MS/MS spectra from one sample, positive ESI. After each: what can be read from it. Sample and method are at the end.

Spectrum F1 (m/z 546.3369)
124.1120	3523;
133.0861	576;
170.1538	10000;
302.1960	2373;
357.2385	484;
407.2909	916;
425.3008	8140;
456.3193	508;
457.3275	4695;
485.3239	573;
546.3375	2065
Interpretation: Small ions: 170.1538 C10H20NO+, 133.0861 C6H13O3+, 124.1120 C8H14N+. Candidate ion formulas, none certain: C26H48N3O9+, score 0.13. RT = 11.7 min

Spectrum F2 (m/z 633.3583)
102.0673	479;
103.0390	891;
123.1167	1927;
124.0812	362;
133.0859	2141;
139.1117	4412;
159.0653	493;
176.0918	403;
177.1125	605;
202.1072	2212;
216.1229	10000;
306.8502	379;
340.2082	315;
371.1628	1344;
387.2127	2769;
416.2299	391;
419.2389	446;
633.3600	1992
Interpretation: Small ions: 139.1117 C9H15O+, 133.0859 C6H13O3+, 123.1167 C9H15+, 103.0390 C4H7O3+. RT = 11.7 min

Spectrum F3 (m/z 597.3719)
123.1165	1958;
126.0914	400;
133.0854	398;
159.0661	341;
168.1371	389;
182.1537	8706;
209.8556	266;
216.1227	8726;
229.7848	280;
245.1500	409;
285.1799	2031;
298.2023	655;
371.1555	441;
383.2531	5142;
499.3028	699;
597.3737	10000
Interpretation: Small ions: 123.1165 C9H15+. Candidate ion formulas, none certain: C31H53N2O9+, score 0.14. RT = 11.9 min

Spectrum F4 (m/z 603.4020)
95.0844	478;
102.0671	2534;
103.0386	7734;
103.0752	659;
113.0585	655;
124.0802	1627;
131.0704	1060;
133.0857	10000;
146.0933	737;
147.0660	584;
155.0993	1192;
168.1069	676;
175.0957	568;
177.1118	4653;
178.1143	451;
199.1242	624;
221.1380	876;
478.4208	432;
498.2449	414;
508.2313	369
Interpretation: Small ions: 133.0857 C6H13O3+, 131.0704 C6H11O3+, 103.0752 C5H11O2+, 103.0386 C4H7O3+. RT = 12.1 min

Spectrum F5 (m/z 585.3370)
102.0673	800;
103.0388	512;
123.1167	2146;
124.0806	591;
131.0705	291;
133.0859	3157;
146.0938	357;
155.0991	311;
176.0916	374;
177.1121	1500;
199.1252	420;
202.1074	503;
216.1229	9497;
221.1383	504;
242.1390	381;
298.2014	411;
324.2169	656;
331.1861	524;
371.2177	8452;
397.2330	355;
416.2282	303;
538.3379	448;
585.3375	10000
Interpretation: Small ions: 133.0859 C6H13O3+, 123.1167 C9H15+, 103.0388 C4H7O3+. Candidate ion formulas, none certain: C29H49N2O10+, score 0.34. RT = 14.0 min

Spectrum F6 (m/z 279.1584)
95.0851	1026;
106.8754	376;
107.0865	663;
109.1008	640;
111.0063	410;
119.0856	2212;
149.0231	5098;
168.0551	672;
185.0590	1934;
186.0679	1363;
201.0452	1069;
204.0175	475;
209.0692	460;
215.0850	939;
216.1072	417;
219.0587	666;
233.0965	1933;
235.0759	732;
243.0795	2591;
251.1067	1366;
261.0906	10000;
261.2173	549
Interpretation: Tentative composition C16H23O4+. RT = 14.1 min

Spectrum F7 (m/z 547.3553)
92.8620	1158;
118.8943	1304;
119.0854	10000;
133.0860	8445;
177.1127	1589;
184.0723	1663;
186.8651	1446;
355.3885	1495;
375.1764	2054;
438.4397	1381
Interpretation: Small ions: 133.0860 C6H13O3+, 119.0854 C9H11+. RT = 15.4 min

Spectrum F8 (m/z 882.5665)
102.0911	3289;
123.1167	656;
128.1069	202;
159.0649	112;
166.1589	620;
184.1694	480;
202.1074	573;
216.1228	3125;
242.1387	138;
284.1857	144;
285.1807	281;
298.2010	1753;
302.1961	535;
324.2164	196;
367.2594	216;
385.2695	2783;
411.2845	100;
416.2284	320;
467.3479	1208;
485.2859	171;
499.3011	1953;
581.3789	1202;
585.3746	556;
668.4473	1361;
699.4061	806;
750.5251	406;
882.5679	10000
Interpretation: Mass differences fit C5H8O4 to 750.5251. Small ions: 166.1589 C11H20N+, 128.1069 C7H14NO+, 123.1167 C9H15+. RT = 15.5 min

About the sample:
Source: Papio anubis
Instrument: LTQ Orbitrap Velos (Thermo Scientific)
Material: fetal cardiac tissue
Dataset: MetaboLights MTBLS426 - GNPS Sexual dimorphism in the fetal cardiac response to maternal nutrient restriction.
Keywords: Papio anubis
